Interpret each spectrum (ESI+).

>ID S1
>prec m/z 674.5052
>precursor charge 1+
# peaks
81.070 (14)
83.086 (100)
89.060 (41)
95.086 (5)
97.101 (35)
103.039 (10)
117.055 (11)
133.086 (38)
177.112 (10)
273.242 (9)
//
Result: Ion formula probably C33H72NO12+. (p = 0.69). It comes off at 9.4 min.
Peak assignments: m/z 81.070 C6H9+; m/z 83.086 C6H11+; m/z 89.060 C4H9O2+; m/z 95.086 C7H11+; m/z 97.101 C7H13+; m/z 103.039 C4H7O3+; m/z 117.055 C5H9O3+; m/z 133.086 C6H13O3+; m/z 177.112 C8H17O4+; m/z 273.242 C16H33O3+
Ranked candidates for C33H68O12 [M+NH4]+: CCCCCCCCCCCOCCOCCOCCOCCOCCOCCOCCOCCOCCOCCOCCO, p=14%; other, p=86%

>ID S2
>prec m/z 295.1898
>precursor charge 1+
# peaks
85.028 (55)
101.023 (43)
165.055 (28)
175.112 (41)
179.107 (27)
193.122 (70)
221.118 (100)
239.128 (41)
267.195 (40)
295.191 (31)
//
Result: Likely formula C17H26O4 ([M+H]+, ion C17H27O4+). (p = 0.83). It comes off at 9.7 min.
Peak assignments: m/z 85.028 C4H5O2+; m/z 101.023 C4H5O3+; m/z 165.055 C9H9O3+; m/z 175.112 C12H15O+; m/z 179.107 C11H15O2+; m/z 193.122 C12H17O2+; m/z 221.118 C13H17O3+ (loss of C4H10O); m/z 239.128 C13H19O4+ (loss of C4H8); m/z 267.195 C16H27O3+ (loss of CO); m/z 295.191 precursor

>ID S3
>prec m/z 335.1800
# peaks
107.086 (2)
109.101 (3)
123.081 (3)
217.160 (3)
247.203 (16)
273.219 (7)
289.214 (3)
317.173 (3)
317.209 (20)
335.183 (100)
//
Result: Small ions: 123.081 C8H11O+, 109.101 C8H13+, 107.086 C8H11+. It comes off at 9.7 min.

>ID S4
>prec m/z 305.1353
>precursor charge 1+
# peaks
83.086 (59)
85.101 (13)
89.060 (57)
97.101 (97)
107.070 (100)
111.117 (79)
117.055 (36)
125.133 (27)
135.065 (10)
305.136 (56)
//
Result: Small ions: 135.065 C5H11O4+, 125.133 C9H17+, 117.055 C5H9O3+, 111.117 C8H15+, 107.070 C4H11O3+, 97.101 C7H13+, 89.060 C4H9O2+, 85.101 C6H13+, 83.086 C6H11+. Often a marker: 89.060 (polyethylene glycol unit); isomers are possible. Ranked ion formulas (unconfirmed): C12H21N2O7+ (94% of fragment height). It comes off at 9.6 min.

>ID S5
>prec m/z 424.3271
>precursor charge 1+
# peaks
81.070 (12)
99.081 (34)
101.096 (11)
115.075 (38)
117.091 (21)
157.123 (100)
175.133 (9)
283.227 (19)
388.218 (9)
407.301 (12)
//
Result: [M+NH4]+ of C21H42O7; best candidate, uncertain: C=CCOCC(C)OCC(C)OCC(C)OCC(C)OCC(C)OCC(C)O. (p = 0.62). It comes off at 9.2 min.
Peak assignments: m/z 81.070 C6H9+; m/z 99.081 C6H11O+; m/z 101.096 C6H13O+; m/z 115.075 C6H11O2+; m/z 117.091 C6H13O2+; m/z 157.123 C9H17O2+; m/z 175.133 C9H19O3+; m/z 407.301 C21H43O7+ (loss of NH3)
Ranked candidates for C21H42O7 [M+NH4]+: C=CCOCC(C)OCC(C)OCC(C)OCC(C)OCC(C)OCC(C)O, p=62%; other, p=38%

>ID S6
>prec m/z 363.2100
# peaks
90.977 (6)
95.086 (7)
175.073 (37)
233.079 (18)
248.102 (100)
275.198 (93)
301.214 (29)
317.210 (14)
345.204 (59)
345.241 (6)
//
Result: Small ions: 95.086 C7H11+. It comes off at 9.3 min.

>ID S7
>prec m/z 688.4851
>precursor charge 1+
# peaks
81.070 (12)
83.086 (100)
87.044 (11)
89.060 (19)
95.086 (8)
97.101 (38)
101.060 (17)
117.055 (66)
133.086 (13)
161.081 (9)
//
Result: Small ions: 161.081 C7H13O4+, 133.086 C6H13O3+, 117.055 C5H9O3+, 101.060 C5H9O2+, 97.101 C7H13+, 95.086 C7H11+, 89.060 C4H9O2+, 87.044 C4H7O2+, 83.086 C6H11+, 81.070 C6H9+. Often a marker: 89.060 (polyethylene glycol unit); isomers are possible. Ranked ion formulas (unconfirmed): C33H70NO13+ (93% of fragment height). It comes off at 9.7 min.

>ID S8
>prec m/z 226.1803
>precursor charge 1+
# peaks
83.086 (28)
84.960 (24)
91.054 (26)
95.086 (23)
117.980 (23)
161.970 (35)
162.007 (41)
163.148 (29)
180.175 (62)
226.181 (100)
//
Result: Composition C13H24NO2+; not identified further. This scan alone may not settle the call. (p = 0.97). It comes off at 9.1 min.
Peak assignments: m/z 83.086 C6H11+; m/z 91.054 C7H7+; m/z 95.086 C7H11+; m/z 163.148 C12H19+ (loss of CH5NO2); m/z 180.175 C12H22N+ (loss of CH2O2); m/z 226.181 precursor

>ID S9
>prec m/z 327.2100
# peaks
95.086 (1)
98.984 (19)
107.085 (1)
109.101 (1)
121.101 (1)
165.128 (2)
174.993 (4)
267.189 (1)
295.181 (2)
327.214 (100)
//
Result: Small ions: 165.128 C11H17O+, 121.101 C9H13+, 109.101 C8H13+, 107.085 C8H11+, 95.086 C7H11+. It comes off at 9.5 min.

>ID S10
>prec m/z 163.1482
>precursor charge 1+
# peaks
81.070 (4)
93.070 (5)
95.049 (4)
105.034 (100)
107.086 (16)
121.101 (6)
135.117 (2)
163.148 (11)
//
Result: Composition C12H19+; not identified further. Some main peaks are unassigned, so the spectrum may be mixed. It comes off at 9.6 min.

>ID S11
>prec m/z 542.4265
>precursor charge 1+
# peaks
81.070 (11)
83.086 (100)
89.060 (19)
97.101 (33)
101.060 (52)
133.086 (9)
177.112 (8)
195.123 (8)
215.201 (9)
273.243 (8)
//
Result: Likely formula C27H56O9 ([M+NH4]+, ion C27H60NO9+). This scan alone may not settle the call. (p = 0.73). It comes off at 9.4 min.
Peak assignments: m/z 81.070 C6H9+; m/z 83.086 C6H11+; m/z 89.060 C4H9O2+; m/z 97.101 C7H13+; m/z 101.060 C5H9O2+; m/z 133.086 C6H13O3+; m/z 177.112 C8H17O4+; m/z 195.123 C8H19O5+; m/z 215.201 C13H27O2+; m/z 273.243 C16H33O3+
Ranked candidates for C27H56O9 [M+NH4]+: CCCCCCCCCCCOCCOCCOCCOCCOCCOCCOCCOCCO, p=10%; other, p=90%

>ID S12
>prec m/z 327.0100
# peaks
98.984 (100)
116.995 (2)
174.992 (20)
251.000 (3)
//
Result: Ion formula probably C9H19Cl3O4P+. (p = 0.80). It comes off at 9.4 min.
Ranked candidates for C9H18Cl3O4P [M+H]+: Tris(2-chloropropyl) phosphate, CC(Cl)COP(=O)(OCC(C)Cl)OCC(C)Cl, p=39%; Tris(1-chloro-2-propyl)phosphate, CC(CCl)OP(=O)(OC(C)CCl)OC(C)CCl, p=17%; bis(1-chloropropan-2-yl) 2-chloropropyl phosphate, CC(Cl)COP(=O)(OC(C)CCl)OC(C)CCl, p=6%; 1-chloropropan-2-yl bis(2-chloropropyl) phosphate, CC(Cl)COP(=O)(OCC(C)Cl)OC(C)CCl, p=4%; Tris(3-chloropropyl) phosphate, O=P(OCCCCl)(OCCCCl)OCCCCl, p=4%; other, p=30%

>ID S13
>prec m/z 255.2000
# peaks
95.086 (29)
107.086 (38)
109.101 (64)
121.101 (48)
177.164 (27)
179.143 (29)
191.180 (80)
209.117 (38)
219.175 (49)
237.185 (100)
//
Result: Unassigned. It comes off at 9.3 min.

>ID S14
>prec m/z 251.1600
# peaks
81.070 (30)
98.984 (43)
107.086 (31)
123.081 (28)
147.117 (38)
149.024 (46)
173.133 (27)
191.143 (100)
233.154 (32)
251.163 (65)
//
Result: Small ions: 173.133 C13H17+, 81.070 C6H9+. It comes off at 9.5 min.

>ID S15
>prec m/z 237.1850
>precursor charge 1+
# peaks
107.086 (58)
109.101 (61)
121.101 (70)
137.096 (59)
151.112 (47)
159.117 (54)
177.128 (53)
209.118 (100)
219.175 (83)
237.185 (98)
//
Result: Composition C15H25O2+; not identified further. (p = 1.00). It comes off at 9.3 min.
Peak assignments: m/z 107.086 C8H11+; m/z 109.101 C8H13+; m/z 121.101 C9H13+; m/z 137.096 C9H13O+; m/z 151.112 C10H15O+ (loss of C5H10O); m/z 159.117 C12H15+ (loss of C3H10O2); m/z 177.128 C12H17O+ (loss of C3H8O); m/z 219.175 C15H23O+ (loss of H2O); m/z 237.185 precursor

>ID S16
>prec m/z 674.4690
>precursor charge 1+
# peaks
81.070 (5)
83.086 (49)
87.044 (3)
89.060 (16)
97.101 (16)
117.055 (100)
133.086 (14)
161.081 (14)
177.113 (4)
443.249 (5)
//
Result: Ion formula probably C32H68NO13+. (p = 0.51). It comes off at 9.3 min.
Peak assignments: m/z 81.070 C6H9+; m/z 83.086 C6H11+; m/z 89.060 C4H9O2+; m/z 97.101 C7H13+; m/z 117.055 C5H9O3+; m/z 133.086 C6H13O3+; m/z 161.081 C7H13O4+; m/z 443.249 C19H39O11+

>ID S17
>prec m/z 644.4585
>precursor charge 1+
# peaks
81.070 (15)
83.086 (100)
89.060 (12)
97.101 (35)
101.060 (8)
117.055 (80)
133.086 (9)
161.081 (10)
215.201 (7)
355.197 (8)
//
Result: Ion formula probably C31H66NO12+. This spectrum alone may not be enough to confirm it. (p = 0.69). It comes off at 9.7 min.
Peak assignments: m/z 81.070 C6H9+; m/z 83.086 C6H11+; m/z 89.060 C4H9O2+; m/z 97.101 C7H13+; m/z 101.060 C5H9O2+; m/z 117.055 C5H9O3+; m/z 133.086 C6H13O3+; m/z 161.081 C7H13O4+; m/z 215.201 C13H27O2+; m/z 355.197 C15H31O9+

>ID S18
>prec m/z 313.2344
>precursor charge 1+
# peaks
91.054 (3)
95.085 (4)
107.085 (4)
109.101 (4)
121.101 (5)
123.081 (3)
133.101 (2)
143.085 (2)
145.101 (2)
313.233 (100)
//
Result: Small ions: 109.101 C8H13+, 107.085 C8H11+, 95.085 C7H11+, 91.054 C7H7+. Often a marker: 91.054 (benzyl or tropylium); isomers are possible. It comes off at 9.1 min.

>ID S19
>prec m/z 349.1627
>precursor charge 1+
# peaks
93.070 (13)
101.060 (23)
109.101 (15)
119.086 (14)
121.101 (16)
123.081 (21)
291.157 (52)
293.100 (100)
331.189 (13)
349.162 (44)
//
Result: Likely formula C17H26O6 ([M+Na]+, ion C17H26NaO6+). Another ion of the same compound would help confirm this. (p = 0.76). It comes off at 9.2 min.
Peak assignments: m/z 93.070 C7H9+; m/z 101.060 C5H9O2+; m/z 109.101 C8H13+; m/z 119.086 C9H11+; m/z 121.101 C9H13+; m/z 123.081 C8H11O+; m/z 291.157 C15H24NaO4+ (loss of C2H2O2); m/z 293.100 C13H18NaO6+ (loss of C4H8); m/z 349.162 precursor

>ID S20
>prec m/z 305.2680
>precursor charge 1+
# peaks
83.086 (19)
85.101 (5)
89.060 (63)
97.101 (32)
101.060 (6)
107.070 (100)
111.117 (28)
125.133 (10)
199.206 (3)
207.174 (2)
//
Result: Small ions: 107.070 C4H11O3+, 101.060 C5H9O2+, 97.101 C7H13+, 89.060 C4H9O2+, 83.086 C6H11+. Often a marker: 89.060 (polyethylene glycol unit); isomers are possible. Ranked ion formulas (unconfirmed): C17H37O4+ (94% of fragment height). It comes off at 9.5 min.

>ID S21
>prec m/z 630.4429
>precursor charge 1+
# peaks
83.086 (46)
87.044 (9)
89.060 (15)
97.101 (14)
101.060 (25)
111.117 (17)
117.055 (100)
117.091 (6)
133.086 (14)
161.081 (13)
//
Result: Ion formula probably C30H64NO12+. (p = 0.51). It comes off at 9.3 min.
Peak assignments: m/z 83.086 C6H11+; m/z 87.044 C4H7O2+; m/z 89.060 C4H9O2+; m/z 97.101 C7H13+; m/z 101.060 C5H9O2+; m/z 111.117 C8H15+; m/z 117.055 C5H9O3+; m/z 117.091 C6H13O2+; m/z 133.086 C6H13O3+; m/z 161.081 C7H13O4+

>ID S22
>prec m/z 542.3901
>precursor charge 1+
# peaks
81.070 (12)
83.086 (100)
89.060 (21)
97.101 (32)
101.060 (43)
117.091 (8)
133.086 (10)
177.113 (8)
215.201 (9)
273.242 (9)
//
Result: Ion formula probably C26H56NO10+. (p = 0.60). It comes off at 9.4 min.
Peak assignments: m/z 81.070 C6H9+; m/z 83.086 C6H11+; m/z 89.060 C4H9O2+; m/z 97.101 C7H13+; m/z 101.060 C5H9O2+; m/z 117.091 C6H13O2+; m/z 133.086 C6H13O3+; m/z 177.113 C8H17O4+; m/z 215.201 C13H27O2+; m/z 273.242 C16H33O3+

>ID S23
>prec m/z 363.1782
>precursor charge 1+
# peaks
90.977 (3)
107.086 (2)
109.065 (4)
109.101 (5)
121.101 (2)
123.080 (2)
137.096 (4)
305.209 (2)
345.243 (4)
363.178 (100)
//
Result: Ion formula probably C18H28NaO6+. (p = 0.82). It comes off at 9.5 min.
Peak assignments: m/z 107.086 C8H11+; m/z 109.065 C7H9O+; m/z 109.101 C8H13+; m/z 121.101 C9H13+; m/z 123.080 C8H11O+; m/z 137.096 C9H13O+; m/z 363.178 precursor

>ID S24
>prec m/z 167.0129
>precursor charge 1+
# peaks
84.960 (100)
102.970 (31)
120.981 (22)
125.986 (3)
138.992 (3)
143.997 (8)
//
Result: Likely inorganic or metal-containing ion. (p = 0.80). It comes off at 9.2 min.

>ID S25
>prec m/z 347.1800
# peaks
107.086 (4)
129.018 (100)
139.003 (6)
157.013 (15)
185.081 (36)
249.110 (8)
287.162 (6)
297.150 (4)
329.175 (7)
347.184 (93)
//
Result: Small ions: 157.013 C6H5O5+, 129.018 C5H5O4+. It comes off at 9.6 min.

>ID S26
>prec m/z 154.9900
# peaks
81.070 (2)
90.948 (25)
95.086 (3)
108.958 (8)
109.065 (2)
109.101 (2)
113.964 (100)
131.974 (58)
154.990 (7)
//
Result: Likely iron adduct ion: FeC4H7N2O+. (p = 0.92). It comes off at 9.5 min.

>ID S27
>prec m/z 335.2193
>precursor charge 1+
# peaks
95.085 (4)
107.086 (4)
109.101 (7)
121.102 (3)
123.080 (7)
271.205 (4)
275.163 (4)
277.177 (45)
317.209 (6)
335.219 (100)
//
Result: Ion formula probably C18H32NaO4+. This spectrum alone may not be enough to confirm it. (p = 0.68). It comes off at 9.2 min.
Peak assignments: m/z 95.085 C7H11+; m/z 107.086 C8H11+; m/z 109.101 C8H13+; m/z 121.102 C9H13+; m/z 123.080 C8H11O+; m/z 277.177 C15H26NaO3+ (loss of C3H6O); m/z 317.209 C18H30NaO3+ (loss of H2O); m/z 335.219 precursor

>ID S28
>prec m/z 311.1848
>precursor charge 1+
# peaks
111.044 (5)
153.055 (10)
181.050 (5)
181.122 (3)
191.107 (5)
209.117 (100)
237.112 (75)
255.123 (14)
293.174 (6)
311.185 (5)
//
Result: Likely formula C17H26O5 ([M+H]+, ion C17H27O5+). (p = 0.83). It comes off at 9.2 min.
Peak assignments: m/z 111.044 C6H7O2+; m/z 153.055 C8H9O3+; m/z 181.050 C9H9O4+; m/z 191.107 C12H15O2+; m/z 209.117 C12H17O3+; m/z 237.112 C13H17O4+ (loss of C4H10O); m/z 255.123 C13H19O5+ (loss of C4H8); m/z 293.174 C17H25O4+ (loss of H2O); m/z 311.185 precursor

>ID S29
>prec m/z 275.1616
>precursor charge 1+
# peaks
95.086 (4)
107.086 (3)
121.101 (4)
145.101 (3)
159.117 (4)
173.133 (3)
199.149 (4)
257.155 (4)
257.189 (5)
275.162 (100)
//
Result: Ion formula probably C15H24NaO3+. (p = 0.62). It comes off at 9.4 min.
Peak assignments: m/z 95.086 C7H11+; m/z 107.086 C8H11+; m/z 121.101 C9H13+; m/z 145.101 C11H13+; m/z 159.117 C12H15+; m/z 173.133 C13H17+; m/z 199.149 C15H19+ (loss of H5NaO3); m/z 275.162 precursor

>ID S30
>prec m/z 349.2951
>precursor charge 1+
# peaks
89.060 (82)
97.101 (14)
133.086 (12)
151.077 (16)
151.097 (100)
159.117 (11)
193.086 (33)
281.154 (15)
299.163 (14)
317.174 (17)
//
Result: Likely formula C19H40O5 ([M+H]+, ion C19H41O5+). (p = 0.84). It comes off at 9.5 min.
Peak assignments: m/z 97.101 C7H13+; m/z 151.097 C6H15O4+; m/z 159.117 C12H15+
Ranked candidates for C19H40O5 [M+H]+: 2-[2-[2-(2-undecoxyethoxy)ethoxy]ethoxy]ethanol, CCCCCCCCCCCOCCOCCOCCOCCO, p=30%; 2-[2-[2-(2-undecan-5-yloxyethoxy)ethoxy]ethoxy]ethanol, CCCCCCC(CCCC)OCCOCCOCCOCCO, p=7%; 2-[2-[2-[2-(2-methyldecoxy)ethoxy]ethoxy]ethoxy]ethanol, CCCCCCCCC(C)COCCOCCOCCOCCO, p=5%; 2-[2-[2-(2-undecan-2-yloxyethoxy)ethoxy]ethoxy]ethanol, CCCCCCCCCC(C)OCCOCCOCCOCCO, p=4%; 2-[2-[2-[2-(5-methyldecoxy)ethoxy]ethoxy]ethoxy]ethanol, CCCCCC(C)CCCCOCCOCCOCCOCCO, p=3%; other, p=51%

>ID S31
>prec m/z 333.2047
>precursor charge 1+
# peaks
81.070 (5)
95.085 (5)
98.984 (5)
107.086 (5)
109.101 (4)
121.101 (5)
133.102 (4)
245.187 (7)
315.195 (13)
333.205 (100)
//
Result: Likely formula C18H30O4 ([M+Na]+, ion C18H30NaO4+). This scan alone may not settle the call. (p = 0.78). It comes off at 9.5 min.
Peak assignments: m/z 81.070 C6H9+; m/z 95.085 C7H11+; m/z 107.086 C8H11+; m/z 109.101 C8H13+; m/z 121.101 C9H13+; m/z 133.102 C10H13+; m/z 333.205 precursor

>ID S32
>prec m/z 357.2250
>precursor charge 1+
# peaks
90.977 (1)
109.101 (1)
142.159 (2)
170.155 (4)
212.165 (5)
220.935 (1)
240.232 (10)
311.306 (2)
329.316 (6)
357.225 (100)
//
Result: Small ions: 170.155 C10H20NO+, 142.159 C9H20N+, 109.101 C8H13+. It comes off at 9.1 min.

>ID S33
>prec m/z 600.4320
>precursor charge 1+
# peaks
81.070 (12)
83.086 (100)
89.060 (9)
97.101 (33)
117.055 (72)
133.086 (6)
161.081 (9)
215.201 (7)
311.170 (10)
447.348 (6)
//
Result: Small ions: 161.081 C7H13O4+, 133.086 C6H13O3+, 117.055 C5H9O3+, 97.101 C7H13+, 89.060 C4H9O2+, 83.086 C6H11+, 81.070 C6H9+. Ranked ion formulas (unconfirmed): C29H62NO11+ (94% of fragment height). It comes off at 9.7 min.

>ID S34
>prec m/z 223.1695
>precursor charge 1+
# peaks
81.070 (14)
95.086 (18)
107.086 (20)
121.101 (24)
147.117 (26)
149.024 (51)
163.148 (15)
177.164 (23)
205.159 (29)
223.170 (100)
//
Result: Composition C14H23O2+; not identified further. (p = 1.00). It comes off at 9.3 min.
Peak assignments: m/z 81.070 C6H9+; m/z 95.086 C7H11+; m/z 107.086 C8H11+; m/z 121.101 C9H13+; m/z 147.117 C11H15+ (loss of C3H8O2); m/z 163.148 C12H19+ (loss of C2H4O2); m/z 177.164 C13H21+ (loss of CH2O2); m/z 205.159 C14H21O+ (loss of H2O); m/z 223.170 precursor

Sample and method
Source: Pseudo-nitzschia subpacifica
Mass spectrometer: Q-Exactive
Material: culture dissolved organic matter
Extract: filtered (DOM)
Data set: Pseudonitzschia Metabolomes
Accession: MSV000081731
